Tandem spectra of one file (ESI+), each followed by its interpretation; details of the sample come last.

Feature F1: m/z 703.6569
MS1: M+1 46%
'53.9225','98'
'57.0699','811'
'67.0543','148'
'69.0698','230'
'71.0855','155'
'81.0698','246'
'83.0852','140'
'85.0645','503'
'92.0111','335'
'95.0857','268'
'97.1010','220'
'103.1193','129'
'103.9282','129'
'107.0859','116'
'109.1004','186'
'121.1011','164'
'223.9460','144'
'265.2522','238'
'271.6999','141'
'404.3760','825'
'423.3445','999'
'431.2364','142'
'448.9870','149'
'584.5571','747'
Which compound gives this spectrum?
Small ions: 121.1011 C9H13+, 109.1004 C8H13+, 97.1010 C7H13+, 95.0857 C7H11+, 85.0645 C5H9O+, 83.0852 C6H11+, 81.0698 C6H9+, 71.0855 C5H11+, 69.0698 C5H9+, 67.0543 C5H7+, 57.0699 C4H9+. No formula scored well. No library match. RT = 1359 s Collision energy 30.

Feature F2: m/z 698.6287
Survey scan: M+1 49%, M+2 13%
'57.0702','53' C4H9+
'60.0809','999'
'92.0107','135'
'404.4572','39'
'524.6658','48'
'694.4939','49'
Best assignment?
Tentative composition C42H84NO6+. (p = 0.84). RT = 1360 s Collision energy 30.

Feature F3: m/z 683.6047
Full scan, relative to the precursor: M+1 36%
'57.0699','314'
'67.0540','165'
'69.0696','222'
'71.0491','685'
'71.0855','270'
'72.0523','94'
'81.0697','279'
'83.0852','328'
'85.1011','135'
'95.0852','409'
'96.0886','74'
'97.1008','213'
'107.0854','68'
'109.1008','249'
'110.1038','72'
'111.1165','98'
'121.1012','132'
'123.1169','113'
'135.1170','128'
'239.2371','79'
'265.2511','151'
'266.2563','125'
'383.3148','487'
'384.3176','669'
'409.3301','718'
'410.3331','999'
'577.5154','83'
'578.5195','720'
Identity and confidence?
Small ions: 135.1170 C10H15+, 123.1169 C9H15+, 121.1012 C9H13+, 111.1165 C8H15+, 109.1008 C8H13+, 107.0854 C8H11+, 97.1008 C7H13+, 95.0852 C7H11+, 85.1011 C6H13+, 83.0852 C6H11+, 81.0697 C6H9+, 71.0855 C5H11+, 71.0491 C4H7O+, 69.0696 C5H9+, 67.0540 C5H7+, 57.0699 C4H9+. No formula scored well. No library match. RT = 1357 s Collision energy 30.

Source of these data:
Sample origin: Mus musculus
Acquired on: Thermo Q Exactive Orbitrap
Time: 96 h
Strain: 3T3-L1
Material: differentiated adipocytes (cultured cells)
Genotype: Bckdha knockout
Dose: 100 uM
Treatment: iso-FA 16:0[D7] tracer
Cobalamin: 500 nM
Project: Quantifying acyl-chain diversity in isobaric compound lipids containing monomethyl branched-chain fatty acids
